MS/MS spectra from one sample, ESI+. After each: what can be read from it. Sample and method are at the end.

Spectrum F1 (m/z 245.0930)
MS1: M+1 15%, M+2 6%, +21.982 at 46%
    41.0370 / 41 = C3H5+
    42.0090 / 38
    43.0546 / 36
    44.9657 / 38
    46.0641 / 32
    53.0412 / 30
    55.0181 / 40
    56.0493 / 120 = C3H6N+
    57.0328 / 83 = C3H5O+
    61.0100 / 33
    67.0531 / 78 = C5H7+
    70.0647 / 242 = C4H8N+
    71.0675 / 37
    73.0619 / 39
    96.0779 / 84
    125.0692 / 135 = C6H9N2O+
    137.0289 / 33
    152.0693 / 30
    181.0948 / 999 = C9H13N2O2+ (CH4OS lost)
    182.0990 / 145
    187.0805 / 43
    208.1635 / 32
    227.0826 / 36
Interpretation: Tentative composition C10H17N2O3S+. A better scan would help confirm this. Observed at 5.2 min. CE 20.
Possible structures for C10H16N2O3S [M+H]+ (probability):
  0.15 Cyclo(L-Pro-OMet), C[S+]([O-])CCC1NC(=O)C2CCCN2C1=O
  0.85 something else

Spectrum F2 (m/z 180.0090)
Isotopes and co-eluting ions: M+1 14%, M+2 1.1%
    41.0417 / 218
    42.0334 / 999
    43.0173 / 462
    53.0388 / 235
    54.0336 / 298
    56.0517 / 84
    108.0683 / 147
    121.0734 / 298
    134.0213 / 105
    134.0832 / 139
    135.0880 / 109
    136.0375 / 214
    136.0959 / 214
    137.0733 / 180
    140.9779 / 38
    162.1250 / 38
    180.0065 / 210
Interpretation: Formula candidates: C8H6NO2S+ 0.65. If C8H6NO2S+: main product ions: 136.0375 C7H6NO2+, 134.0213 C7H4NO2+, 43.0173 C2H3O+. Observed at 5.2 min. CE 20.

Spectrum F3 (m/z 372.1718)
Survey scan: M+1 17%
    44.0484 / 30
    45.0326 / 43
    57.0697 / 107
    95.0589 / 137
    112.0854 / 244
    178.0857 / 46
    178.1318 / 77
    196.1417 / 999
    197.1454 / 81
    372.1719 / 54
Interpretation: Neutral losses: C6H8O6 to 196.1417. Low-mass fragments fit 57.0697 C4H9+. Observed at 5.2 min. CE 20.

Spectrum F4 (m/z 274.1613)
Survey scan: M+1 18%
    43.0169 / 999 = C2H3O+
    43.0267 / 206
    43.0536 / 184 = C3H7+
    45.0324 / 291 = C2H5O+
    56.0486 / 428 = C3H6N+
    57.0333 / 133 = C3H5O+
    57.0690 / 254 = C4H9+
    58.0641 / 623 = C3H8N+
    58.9941 / 151
    59.0493 / 144 = C3H7O+
    61.0861 / 125
    67.0528 / 192 = C5H7+
    67.0734 / 199
    68.0487 / 195 = C4H6N+
    69.0692 / 203 = C5H9+
    70.0640 / 453 = C4H8N+
    72.0447 / 173 = C3H6NO+
    72.9347 / 254
    73.0272 / 159 = C3H5O2+
    84.0433 / 243 = C4H6NO+
    86.0407 / 199
    113.0576 / 435 = C6H9O2+
    129.0761 / 133
    138.9991 / 217
    144.1014 / 232 = C7H14NO2+
    146.0050 / 166
    147.0772 / 151
    168.9601 / 129
    172.0733 / 184 = C11H10NO+
    173.0374 / 170
    210.1472 / 162 = C12H20NO2+ (CH2O2 + H2O lost)
    215.0901 / 147 = C10H15O5+ (C3H9N lost)
    225.0244 / 181
    255.0994 / 151
    257.2686 / 177
    274.1613 / 136 = C13H24NO5+ (precursor)
Interpretation: Tentative composition C13H24NO5+. A better scan would help confirm this. Observed at 5.2 min. CE 20.

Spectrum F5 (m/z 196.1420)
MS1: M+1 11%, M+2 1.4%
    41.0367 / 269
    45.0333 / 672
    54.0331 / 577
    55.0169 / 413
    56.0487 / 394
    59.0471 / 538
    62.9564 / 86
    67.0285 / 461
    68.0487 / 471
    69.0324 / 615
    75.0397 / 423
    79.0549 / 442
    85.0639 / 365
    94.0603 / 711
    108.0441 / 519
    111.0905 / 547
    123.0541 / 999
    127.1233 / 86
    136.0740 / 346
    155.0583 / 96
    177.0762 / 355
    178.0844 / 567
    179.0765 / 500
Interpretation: Low-mass fragments fit 127.1233 C7H15N2+, 67.0285 C3H3N2+, 59.0471 C3H7O+, 56.0487 C3H6N+, 55.0169 C3H3O+, 54.0331 C3H4N+, 45.0333 C2H5O+, 41.0367 C3H5+. Observed at 5.2 min. CE 20.

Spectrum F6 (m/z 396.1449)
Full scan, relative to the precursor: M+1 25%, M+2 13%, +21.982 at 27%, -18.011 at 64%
    41.0378 / 95 = C3H5+
    43.0184 / 390 = C2H3O+
    45.0330 / 263 = C2H5O+
    46.0358 / 88
    55.0175 / 486 = C3H3O+
    57.0341 / 97 = C3H5O+
    57.0686 / 184 = C4H9+
    70.0642 / 457 = C4H8N+
    72.0433 / 106 = C3H6NO+
    73.0258 / 106
    80.0477 / 104 = C5H6N+
    116.0887 / 95
    124.0758 / 155 = C7H10NO+
    140.0405 / 95
    141.0161 / 326 = C6H5O4+
    151.0591 / 103 = C5H11O5+
    159.0871 / 90
    160.0727 / 86
    160.0959 / 124 = C7H14NO3+
    201.1039 / 101
    202.1044 / 367 = C9H16NO4+
    203.1095 / 113
    213.0387 / 117 = C9H9O6+
    220.0925 / 173
    220.1160 / 999 = C9H18NO5+
    221.0891 / 85
    221.1295 / 229
    231.0468 / 605 = C9H11O7+
    248.0706 / 266
    263.0851 / 173
    273.1020 / 117
    281.0028 / 85
    342.1131 / 133
    360.1282 / 106 = C15H22NO9+ (2 H2O lost)
    361.1299 / 135
    378.1364 / 112 = C15H24NO10+ (H2O lost)
Interpretation: Tentative composition C15H26NO11+. A better scan would help confirm this. Observed at 5.2 min. CE 20.

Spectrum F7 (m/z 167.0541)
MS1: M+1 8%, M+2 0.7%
    55.0284 / 540 = C2H3N2+
    57.0437 / 33
    82.0384 / 73 = C3H4N3+ (C3H3NO2 lost)
    110.0330 / 999 = C4H4N3O+ (C2H3NO lost)
    111.0373 / 96
    167.0540 / 658 = C6H7N4O2+ (precursor)
Interpretation: Tentatively 1-Methylxanthine, Cn1c(=O)[nH]c2nc[nH]c2c1=O (C6H6N4O2, [M+H]+). Likely class: Imidazopyrimidines. Observed at 5.2 min. CE 20.
Possible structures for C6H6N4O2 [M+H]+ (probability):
  0.66 1-Methylxanthine, Cn1c(=O)[nH]c2nc[nH]c2c1=O
  0.34 something else

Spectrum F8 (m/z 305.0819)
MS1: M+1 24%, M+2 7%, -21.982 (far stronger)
    43.0171 / 657 = C2H3O+
    43.0528 / 392 = C3H7+
    44.0484 / 913 = C2H6N+
    55.0171 / 378
    55.0529 / 321 = C4H7+
    56.0490 / 342 = C3H6N+
    57.0322 / 293 = C3H5O+
    58.9931 / 300
    84.0799 / 257 = C5H10N+
    110.0051 / 421
    118.0618 / 371
    119.0591 / 342
    122.0255 / 421
    130.0843 / 235
    136.0753 / 264 = C8H10NO+
    140.0204 / 228
    148.0383 / 243 = C8H6NO2+
    152.1048 / 228
    153.0769 / 285 = C6H9N4O+
    173.0414 / 999
    174.0447 / 357
    175.0731 / 278
    179.0560 / 207
    186.1062 / 300
    187.1048 / 350
    198.0763 / 243 = C9H12NO4+
    198.1082 / 250
    215.0793 / 278 = C10H12N2NaO2+ (CH2N2O3 lost)
    216.0826 / 278
    217.0497 / 293
    227.0788 / 278
    232.0343 / 214
    243.0426 / 671
    260.0232 / 243
    260.0937 / 207
    278.1405 / 335
Interpretation: Ion C11H14N4NaO5+, likely [M+Na]+ of C11H14N4O5; structure open. Another ion of the same compound would help confirm this. Observed at 5.2 min. CE 20.

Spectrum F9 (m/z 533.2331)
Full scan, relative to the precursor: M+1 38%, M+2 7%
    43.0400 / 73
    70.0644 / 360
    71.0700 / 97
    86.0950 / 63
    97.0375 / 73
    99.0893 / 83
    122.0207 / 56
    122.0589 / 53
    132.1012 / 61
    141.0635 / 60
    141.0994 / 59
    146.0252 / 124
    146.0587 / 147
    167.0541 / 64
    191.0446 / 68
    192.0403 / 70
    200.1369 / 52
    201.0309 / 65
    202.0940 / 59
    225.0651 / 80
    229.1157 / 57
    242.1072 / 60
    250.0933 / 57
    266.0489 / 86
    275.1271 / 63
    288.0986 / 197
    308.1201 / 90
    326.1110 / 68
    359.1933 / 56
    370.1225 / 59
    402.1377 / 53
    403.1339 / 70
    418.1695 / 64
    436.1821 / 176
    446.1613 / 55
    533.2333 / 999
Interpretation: Low-mass fragments fit 99.0893 C5H11N2+, 86.0950 C5H12N+, 70.0644 C4H8N+. Often a marker: 86.0950 (leucine or isoleucine immonium), 70.0644 (proline immonium); isomers are possible. Observed at 5.2 min. CE 20.

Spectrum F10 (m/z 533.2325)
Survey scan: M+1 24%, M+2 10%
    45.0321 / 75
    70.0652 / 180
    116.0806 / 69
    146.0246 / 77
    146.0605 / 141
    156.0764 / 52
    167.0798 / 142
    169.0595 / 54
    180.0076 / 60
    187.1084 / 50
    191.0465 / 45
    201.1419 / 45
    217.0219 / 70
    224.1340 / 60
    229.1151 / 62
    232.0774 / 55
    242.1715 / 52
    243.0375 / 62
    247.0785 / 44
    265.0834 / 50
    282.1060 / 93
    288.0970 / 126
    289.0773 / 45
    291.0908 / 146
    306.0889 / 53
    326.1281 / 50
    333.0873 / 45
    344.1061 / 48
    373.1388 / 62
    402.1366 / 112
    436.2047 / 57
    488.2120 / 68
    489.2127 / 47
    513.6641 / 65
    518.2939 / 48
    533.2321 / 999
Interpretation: Neutral losses: CH3NO to 488.2120. Low-mass fragments fit 70.0652 C4H8N+, 45.0321 C2H5O+. Often a marker: 70.0652 (proline immonium); isomers are possible. Formula candidates: C22H38N4O9P+ 0.09. Observed at 5.2 min. CE 20.

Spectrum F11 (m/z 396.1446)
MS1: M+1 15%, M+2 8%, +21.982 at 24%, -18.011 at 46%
    41.0389 / 115 = C3H5+
    43.0176 / 244 = C2H3O+
    45.0334 / 94 = C2H5O+
    46.0652 / 101 = C2H8N+
    55.0179 / 290 = C3H3O+
    57.0343 / 67 = C3H5O+
    57.0689 / 215 = C4H9+
    59.0478 / 75 = C3H7O+
    71.0863 / 62 = C5H11+
    72.0429 / 137 = C3H6NO+
    73.0286 / 60 = C3H5O2+
    90.0539 / 116 = C3H8NO2+
    98.0232 / 62 = C4H4NO2+
    108.0630 / 68
    110.0343 / 55
    121.0651 / 81 = C8H9O+
    124.0733 / 108 = C7H10NO+
    133.0842 / 50 = C6H13O3+
    142.9049 / 55
    146.0576 / 68 = C9H8NO+
    151.0609 / 88 = C5H11O5+
    165.0886 / 85 = C10H13O2+
    167.0543 / 94 = C5H11O6+
    184.0939 / 180 = C9H14NO3+
    202.1059 / 369 = C9H16NO4+
    203.1098 / 76
    219.1116 / 58
    220.1164 / 999 = C9H18NO5+
    221.1233 / 132
    222.1110 / 80 = C12H16NO3+
    231.0468 / 210 = C9H11O7+
    248.0748 / 122 = C9H14NO7+
    266.0768 / 50
    360.1238 / 107 = C15H22NO9+ (2 H2O lost)
    378.1366 / 160 = C15H24NO10+ (H2O lost)
    380.1414 / 51
Interpretation: Tentative composition C15H26NO11+. A better scan would help confirm this. Observed at 5.2 min. CE 20.

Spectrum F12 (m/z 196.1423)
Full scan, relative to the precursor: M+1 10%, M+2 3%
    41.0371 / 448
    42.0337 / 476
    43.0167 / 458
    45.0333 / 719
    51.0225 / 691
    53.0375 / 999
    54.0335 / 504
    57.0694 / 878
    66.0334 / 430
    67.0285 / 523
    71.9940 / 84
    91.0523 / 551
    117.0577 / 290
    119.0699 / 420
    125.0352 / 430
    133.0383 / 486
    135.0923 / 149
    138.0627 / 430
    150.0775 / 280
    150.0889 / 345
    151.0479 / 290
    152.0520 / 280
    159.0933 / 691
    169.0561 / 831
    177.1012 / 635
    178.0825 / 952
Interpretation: Low-mass fragments fit 67.0285 C3H3N2+, 57.0694 C4H9+, 54.0335 C3H4N+, 45.0333 C2H5O+, 43.0167 C2H3O+, 42.0337 C2H4N+, 41.0371 C3H5+. Observed at 5.2 min. CE 20.

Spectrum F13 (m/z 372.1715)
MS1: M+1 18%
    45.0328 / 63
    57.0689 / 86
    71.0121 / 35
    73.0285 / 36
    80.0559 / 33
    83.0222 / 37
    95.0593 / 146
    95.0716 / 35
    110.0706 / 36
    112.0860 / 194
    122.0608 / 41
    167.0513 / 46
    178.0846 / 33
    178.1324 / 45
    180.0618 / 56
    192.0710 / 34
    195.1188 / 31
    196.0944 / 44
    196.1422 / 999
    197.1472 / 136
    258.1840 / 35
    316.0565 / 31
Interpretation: Neutral losses: C6H8O6 to 196.1422. Low-mass fragments fit 57.0689 C4H9+, 45.0328 C2H5O+. Observed at 5.2 min. CE 20.

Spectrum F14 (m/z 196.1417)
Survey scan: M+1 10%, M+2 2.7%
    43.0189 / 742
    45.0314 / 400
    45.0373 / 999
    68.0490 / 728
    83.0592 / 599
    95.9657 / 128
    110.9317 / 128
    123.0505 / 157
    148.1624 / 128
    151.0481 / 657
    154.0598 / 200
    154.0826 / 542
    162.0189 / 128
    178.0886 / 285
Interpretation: Low-mass fragments fit 45.0314 C2H5O+, 43.0189 C2H3O+. Observed at 5.2 min. CE 20.

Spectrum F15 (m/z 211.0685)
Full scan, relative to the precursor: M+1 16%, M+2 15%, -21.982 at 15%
    42.0334 / 269 = C2H4N+
    43.0171 / 234 = C2H3O+
    44.0494 / 109 = C2H6N+
    46.0652 / 127
    53.0366 / 315 = C4H5+
    55.0542 / 223 = C4H7+
    58.0643 / 98 = C3H8N+
    65.0382 / 105 = C5H5+
    68.0484 / 221 = C4H6N+
    70.0644 / 356 = C4H8N+
    71.0593 / 90 = C3H7N2+
    71.0672 / 83
    83.0667 / 94
    86.0590 / 275 = C4H8NO+
    87.0428 / 79 = C4H7O2+
    93.0441 / 135 = C5H5N2+
    108.0417 / 144
    109.0725 / 92
    110.0589 / 105 = C6H8NO+
    111.0414 / 127
    114.0539 / 149 = C5H8NO2+ (C4H3NO2 lost)
    119.0572 / 98
    121.0735 / 151
    122.0604 / 157 = C7H8NO+ (C2H3NO3 lost)
    123.0437 / 144 = C7H7O2+ (C2H4N2O2 lost)
    124.0388 / 92 = C6H6NO2+ (C3H5NO2 lost)
    138.0507 / 83
    142.0422 / 105
    149.0433 / 111
    149.0694 / 184 = C8H9N2O+ (CH2O3 lost)
    150.0397 / 146
    165.0641 / 999 = C8H9N2O2+ (CH2O2 lost)
    166.0666 / 197
    170.0775 / 98
    193.1287 / 105
    211.0682 / 306 = C9H11N2O4+ (precursor)
Interpretation: Ion C9H11N2O4+, likely [M+H]+ of C9H10N2O4; structure open. Likely class: Carboxylic acids and derivatives. A better scan would help confirm this. Observed at 5.2 min. CE 20.

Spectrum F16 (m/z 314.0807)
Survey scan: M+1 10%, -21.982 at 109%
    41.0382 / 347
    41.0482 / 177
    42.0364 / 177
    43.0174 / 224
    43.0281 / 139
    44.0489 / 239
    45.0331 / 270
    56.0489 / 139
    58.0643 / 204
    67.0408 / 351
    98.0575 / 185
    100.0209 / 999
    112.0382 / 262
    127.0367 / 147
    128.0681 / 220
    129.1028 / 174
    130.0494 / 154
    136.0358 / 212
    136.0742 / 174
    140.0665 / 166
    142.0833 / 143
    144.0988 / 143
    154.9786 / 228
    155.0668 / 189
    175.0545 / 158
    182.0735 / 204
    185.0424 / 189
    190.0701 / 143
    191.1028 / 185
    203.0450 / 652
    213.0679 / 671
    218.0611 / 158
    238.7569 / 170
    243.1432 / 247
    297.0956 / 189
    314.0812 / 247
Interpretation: Low-mass fragments fit 58.0643 C3H8N+, 56.0489 C3H6N+, 45.0331 C2H5O+, 44.0489 C2H6N+, 43.0174 C2H3O+, 41.0382 C3H5+. Formula candidates: C15H17NNaO3S+ 0.10. Observed at 5.2 min. CE 20.

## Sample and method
Source: Homo sapiens
Acquired on: Bruker TIMS tof MS
Study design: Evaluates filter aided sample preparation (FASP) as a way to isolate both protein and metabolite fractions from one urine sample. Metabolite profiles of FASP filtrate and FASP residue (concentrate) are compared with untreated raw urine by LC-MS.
Material: urine
Extract: FASP filtrate
This injection: chromatography: Reversed phase; Bruker Intensity Solo 1.8 C18-2 (2.1 × 100 mm 1.8 μm 90 Å); factor: Metabolite peak Area; sample source: Urine
Project: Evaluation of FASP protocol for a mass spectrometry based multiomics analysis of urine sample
